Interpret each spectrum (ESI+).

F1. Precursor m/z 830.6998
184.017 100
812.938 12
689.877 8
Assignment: Best ion formula, uncertain: C48H97NO7P+. This scan alone may not settle the call. RT 4495 s.

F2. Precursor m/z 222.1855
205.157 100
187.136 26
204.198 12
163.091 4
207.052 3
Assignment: The ion is C14H24NO+. This scan alone may not settle the call. RT 1122 s.

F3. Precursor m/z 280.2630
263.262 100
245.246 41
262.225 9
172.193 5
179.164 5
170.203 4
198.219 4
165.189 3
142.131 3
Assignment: The ion is C18H34NO+. This scan alone may not settle the call. RT 4597 s.

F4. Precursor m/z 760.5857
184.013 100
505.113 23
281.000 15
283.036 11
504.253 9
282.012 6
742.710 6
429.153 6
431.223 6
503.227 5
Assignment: Best ion formula, uncertain: C42H83NO8P+. Likely class: Glycerophospholipids. (p = 0.84). RT 1776 s.

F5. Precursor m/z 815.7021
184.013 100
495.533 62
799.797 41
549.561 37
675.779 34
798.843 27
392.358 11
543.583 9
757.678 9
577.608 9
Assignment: Best ion formula, uncertain: C47H96N2O6P+. This scan alone may not settle the call. RT 4124 s.

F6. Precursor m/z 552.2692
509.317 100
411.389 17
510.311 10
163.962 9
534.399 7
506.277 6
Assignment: The ion is C26H44NNaO8P+. This scan alone may not settle the call. Much of the strong signal is not assigned to this ion. RT 1034 s.

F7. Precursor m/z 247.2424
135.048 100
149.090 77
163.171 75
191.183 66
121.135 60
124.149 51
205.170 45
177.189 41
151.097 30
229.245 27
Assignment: Best ion formula, uncertain: C18H31+. This scan alone may not settle the call. Much of the strong signal is not assigned to this ion. RT 1874 s.

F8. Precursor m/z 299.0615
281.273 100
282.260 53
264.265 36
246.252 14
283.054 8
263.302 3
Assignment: Best ion formula, uncertain: C20H12OP+. May be an in-source fragment. Much of the strong signal is not assigned to this ion. RT 997 s.

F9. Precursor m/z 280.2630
263.237 100 C18H31O+ (loss of NH3)
245.227 85 C18H29+ (loss of H2O + NH3)
280.263 80 C18H34NO+ precursor
95.085 31 C7H11+
109.101 27 C8H13+
123.117 20 C9H15+
149.133 17 C11H17+
97.101 17 C7H13+
163.148 15 C12H19+
133.101 15 C10H13+
Assignment: Likely formula C18H33NO ([M+H]+, ion C18H34NO+). Likely class: Fatty Acyls. (p = 0.88). RT 2605 s.

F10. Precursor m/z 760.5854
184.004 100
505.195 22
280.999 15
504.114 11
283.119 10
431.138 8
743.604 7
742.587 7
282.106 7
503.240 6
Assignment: Best ion formula, uncertain: C42H83NO8P+. RT 1977 s.

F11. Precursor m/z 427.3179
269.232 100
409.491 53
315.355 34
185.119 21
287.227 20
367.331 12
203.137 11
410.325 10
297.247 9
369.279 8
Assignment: Best ion formula, uncertain: C28H43O3+. This spectrum alone may not be enough to confirm it. RT 2643 s.

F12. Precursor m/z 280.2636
280.264 100 C18H34NO+ precursor
263.239 52
245.228 36 C18H29+ (loss of H2O + NH3)
109.101 10 C8H13+
95.085 9 C7H11+
135.117 7 C10H15+
123.117 6 C9H15+
163.148 5 C12H19+
149.133 5 C11H17+
262.224 5
Assignment: The ion is C18H34NO+. (p = 1.00). RT 606 s.

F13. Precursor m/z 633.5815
95.085 100 C7H11+
109.101 62 C8H13+
97.101 55 C7H13+
121.101 44 C9H13+
123.117 41 C9H15+
135.117 41 C10H15+
111.117 31 C8H15+
284.294 29
265.252 26 C18H33O+
137.133 19 C10H17+
Assignment: Best ion formula, uncertain: C41H77O4+. (p = 0.81). RT 3724 s.

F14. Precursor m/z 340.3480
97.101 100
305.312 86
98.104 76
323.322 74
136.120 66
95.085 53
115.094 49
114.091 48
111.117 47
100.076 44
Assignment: Precursor loses NH3 to 323.322, H2O + NH3 to 305.312. Low-mass fragments fit 114.091 C6H12NO+, 111.117 C8H15+, 100.076 C5H10NO+, 97.101 C7H13+, 95.085 C7H11+. RT 2249 s.

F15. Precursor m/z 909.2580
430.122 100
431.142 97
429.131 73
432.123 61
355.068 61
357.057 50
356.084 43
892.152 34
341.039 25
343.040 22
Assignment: Reads as siloxane background ion. This scan alone may not settle the call. (p = 0.93). RT 3989 s.

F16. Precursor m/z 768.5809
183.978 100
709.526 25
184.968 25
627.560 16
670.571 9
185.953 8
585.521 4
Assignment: Best ion formula, uncertain: C44H81NO7P+. What was isolated is the M+2 isotope of that ion. RT 3193 s.

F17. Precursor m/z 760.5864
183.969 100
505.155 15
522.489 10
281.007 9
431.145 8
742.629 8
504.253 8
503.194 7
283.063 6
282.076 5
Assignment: Best ion formula, uncertain: C42H83NO8P+. This scan alone may not settle the call. Much of the strong signal is not assigned to this ion. RT 2283 s.

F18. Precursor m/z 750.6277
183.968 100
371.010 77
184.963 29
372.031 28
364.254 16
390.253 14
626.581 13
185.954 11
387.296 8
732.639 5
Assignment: Ranked ion formulas (unconfirmed): C42H90NO5P2+, score 0.09. RT 3743 s.

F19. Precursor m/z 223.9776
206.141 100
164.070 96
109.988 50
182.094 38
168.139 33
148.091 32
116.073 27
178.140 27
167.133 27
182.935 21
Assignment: No confident match or formula. RT 5233 s.

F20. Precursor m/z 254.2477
254.248 100 C16H32NO+ precursor
219.211 25 C16H27+ (loss of H2O + NH3)
237.222 24 C16H29O+ (loss of NH3)
97.101 6 C7H13+
135.117 5 C10H15+
114.091 5 C6H12NO+
149.133 5
128.107 4 C7H14NO+
163.148 3
109.101 3 C8H13+
Assignment: Tentatively the lipid FA 16:1 amide (C16H31NO, [M+H]+). (p = 0.56). RT 1770 s.

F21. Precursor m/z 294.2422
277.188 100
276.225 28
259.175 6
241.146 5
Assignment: The ion is C18H32NO2+. This scan alone may not settle the call. Much of the strong signal is not assigned to this ion. RT 580 s.

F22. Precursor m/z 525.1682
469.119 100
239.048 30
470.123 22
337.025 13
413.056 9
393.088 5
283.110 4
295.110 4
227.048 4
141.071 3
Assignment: Ranked ion formulas (unconfirmed): C27H29N2O7S+, score 0.15. RT 1390 s.

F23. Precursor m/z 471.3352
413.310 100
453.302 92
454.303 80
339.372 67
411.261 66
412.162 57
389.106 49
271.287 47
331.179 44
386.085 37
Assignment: Unassigned. RT 5340 s.

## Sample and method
Sample origin: Homo sapiens
Acquired on: LTQ Orbitrap Velos
Study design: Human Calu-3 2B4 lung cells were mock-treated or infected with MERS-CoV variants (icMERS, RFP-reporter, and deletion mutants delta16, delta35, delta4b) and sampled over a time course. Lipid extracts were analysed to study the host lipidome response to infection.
Sample metadata: material: Calu-3 2B4 cells; method: lipidomics, positive mode; treatment: icMERS-CoV infection; time: 7 hours
Project: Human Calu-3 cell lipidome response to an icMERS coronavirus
